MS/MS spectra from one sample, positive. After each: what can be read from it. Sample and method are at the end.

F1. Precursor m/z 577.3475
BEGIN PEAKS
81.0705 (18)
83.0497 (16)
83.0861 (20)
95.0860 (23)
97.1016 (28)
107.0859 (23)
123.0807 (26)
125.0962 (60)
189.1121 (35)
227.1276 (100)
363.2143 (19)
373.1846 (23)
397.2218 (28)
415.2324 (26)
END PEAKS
Fragments with one fitting formula: 107.0859 C8H11+, 97.1016 C7H13+, 95.0860 C7H11+, 83.0861 C6H11+, 83.0497 C5H7O+, 81.0705 C6H9+. Ranked ion formulas (unconfirmed): C31H49N2O8+ 0.20. Observed at 4.5 min.

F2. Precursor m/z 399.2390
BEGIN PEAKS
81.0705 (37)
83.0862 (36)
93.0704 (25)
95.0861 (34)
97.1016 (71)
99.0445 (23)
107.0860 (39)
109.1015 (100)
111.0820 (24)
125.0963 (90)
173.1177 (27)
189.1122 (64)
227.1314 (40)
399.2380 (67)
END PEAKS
Ion C21H35O7+, likely [M+H]+ of C21H34O7; structure open. Observed at 4.5 min.
Assigned peaks: 81.0705 C6H9+; 83.0862 C6H11+; 93.0704 C7H9+; 95.0861 C7H11+; 97.1016 C7H13+; 99.0445 C5H7O2+; 107.0860 C8H11+; 109.1015 C8H13+; 173.1177 C9H17O3+; 189.1122 C9H17O4+; 399.2380 C21H35O7+ precursor

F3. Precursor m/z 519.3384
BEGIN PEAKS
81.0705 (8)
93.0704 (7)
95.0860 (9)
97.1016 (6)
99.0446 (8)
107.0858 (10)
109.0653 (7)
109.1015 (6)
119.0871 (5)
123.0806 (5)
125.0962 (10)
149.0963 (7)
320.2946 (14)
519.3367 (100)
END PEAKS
Fragments with one fitting formula: 149.0963 C10H13O+, 109.1015 C8H13+, 109.0653 C7H9O+, 107.0858 C8H11+, 99.0446 C5H7O2+, 97.1016 C7H13+, 95.0860 C7H11+, 93.0704 C7H9+, 81.0705 C6H9+. Observed at 4.5 min.

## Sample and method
Listed for the study as a whole: Homo sapiens, environmental samples
MS platform: Orbitrap (Q-Exactive)
Study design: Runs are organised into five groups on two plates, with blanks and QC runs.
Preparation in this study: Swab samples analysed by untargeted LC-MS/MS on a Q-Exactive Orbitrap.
Sample metadata: material: swab
